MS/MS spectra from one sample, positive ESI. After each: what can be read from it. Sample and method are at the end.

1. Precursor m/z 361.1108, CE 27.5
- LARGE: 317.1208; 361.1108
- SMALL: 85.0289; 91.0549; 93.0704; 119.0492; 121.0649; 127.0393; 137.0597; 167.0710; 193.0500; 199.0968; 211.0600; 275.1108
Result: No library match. Ranked ion formulas (unconfirmed): C19H21O5S+, score 0.56; C13H22NaO10+, score 0.43. If C19H21O5S+: assigned ions: 317.1208 C18H21O3S+, 275.1108 C16H19O2S+, 211.0600 C10H11O5+, 199.0968 C10H15O4+, 193.0500 C10H9O4+, 167.0710 C9H11O3+, 137.0597 C8H9O2+, 127.0393 C6H7O3+, 121.0649 C8H9O+, 119.0492 C8H7O+, 93.0704 C7H9+, 91.0549 C7H7+, 85.0289 C4H5O2+. Mass differences fit CO2 to 317.1208, C3H2O3 to 275.1108.

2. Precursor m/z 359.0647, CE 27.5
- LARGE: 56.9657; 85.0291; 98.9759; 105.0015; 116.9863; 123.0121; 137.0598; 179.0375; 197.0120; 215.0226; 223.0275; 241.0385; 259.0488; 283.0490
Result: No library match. No confident formula. Mass differences fit C6H10O5 to 197.0120. Fragments with one fitting formula: 85.0291 C4H5O2+.

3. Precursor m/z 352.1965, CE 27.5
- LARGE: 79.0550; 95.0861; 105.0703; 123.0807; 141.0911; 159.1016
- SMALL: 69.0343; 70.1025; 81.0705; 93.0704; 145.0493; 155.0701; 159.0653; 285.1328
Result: Best ion formula, uncertain: C15H30NO8+. Confidence 0.82.
Annotated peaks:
69.0343 C4H5O+
79.0550 C6H7+
81.0705 C6H9+
93.0704 C7H9+
95.0861 C7H11+
105.0703 C8H9+
123.0807 C8H11O+
141.0911 C8H13O2+
145.0493 C6H9O4+
155.0701 C8H11O3+
159.0653 C7H11O4+
159.1016 C8H15O3+

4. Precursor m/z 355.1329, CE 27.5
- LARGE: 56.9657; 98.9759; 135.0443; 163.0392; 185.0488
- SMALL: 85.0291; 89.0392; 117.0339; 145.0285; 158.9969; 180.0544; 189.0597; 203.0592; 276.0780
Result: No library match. No confident formula. Fragments with one fitting formula: 89.0392 C7H5+, 85.0291 C4H5O2+.

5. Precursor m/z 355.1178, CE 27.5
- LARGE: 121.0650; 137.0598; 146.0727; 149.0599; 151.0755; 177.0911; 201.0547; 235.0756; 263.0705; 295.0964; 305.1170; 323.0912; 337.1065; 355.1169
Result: Composition C20H19O6+; not identified further. Confidence 1.00.
Annotated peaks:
121.0650 C8H9O+
137.0598 C8H9O2+
146.0727 C10H10O+•
149.0599 C9H9O2+
151.0755 C9H11O2+
177.0911 C11H13O2+
201.0547 C12H9O3+
235.0756 C16H11O2+
263.0705 C17H11O3+
295.0964 C18H15O4+
323.0912 C19H15O5+
355.1169 precursor

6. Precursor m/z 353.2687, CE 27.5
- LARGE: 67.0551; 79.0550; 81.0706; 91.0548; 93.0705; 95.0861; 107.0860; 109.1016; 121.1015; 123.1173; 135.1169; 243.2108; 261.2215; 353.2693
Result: Tentatively the lipid MG 18:3 (C21H36O4, [M+H]+). Confidence 0.57.
Annotated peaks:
67.0551 C5H7+
79.0550 C6H7+
81.0706 C6H9+
91.0548 C7H7+
93.0705 C7H9+
95.0861 C7H11+
107.0860 C8H11+
109.1016 C8H13+
121.1015 C9H13+
123.1173 C9H15+
135.1169 C10H15+
243.2108 C18H27+
261.2215 C18H29O+
353.2693 precursor

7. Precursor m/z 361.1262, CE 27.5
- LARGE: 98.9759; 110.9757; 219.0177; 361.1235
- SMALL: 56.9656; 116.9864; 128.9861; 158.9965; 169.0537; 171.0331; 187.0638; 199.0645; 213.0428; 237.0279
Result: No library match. No confident formula.

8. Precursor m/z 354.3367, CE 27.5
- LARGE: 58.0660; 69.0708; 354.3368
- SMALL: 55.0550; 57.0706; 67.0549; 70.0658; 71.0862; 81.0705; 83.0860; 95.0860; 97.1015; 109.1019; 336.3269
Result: Likely formula C22H43NO2 ([M+H]+, ion C22H44NO2+). Confidence 0.74.
Annotated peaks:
55.0550 C4H7+
57.0706 C4H9+
58.0660 C3H8N+
67.0549 C5H7+
69.0708 C5H9+
70.0658 C4H8N+
71.0862 C5H11+
81.0705 C6H9+
83.0860 C6H11+
95.0860 C7H11+
97.1015 C7H13+
109.1019 C8H13+
336.3269 C22H42NO+
354.3368 precursor

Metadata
Study organism: Forsythia viridissima
Instrument: Q Exactive
Data set: Reference metabolome of Forsythia viridissima, several tissues, redundant spectra removed
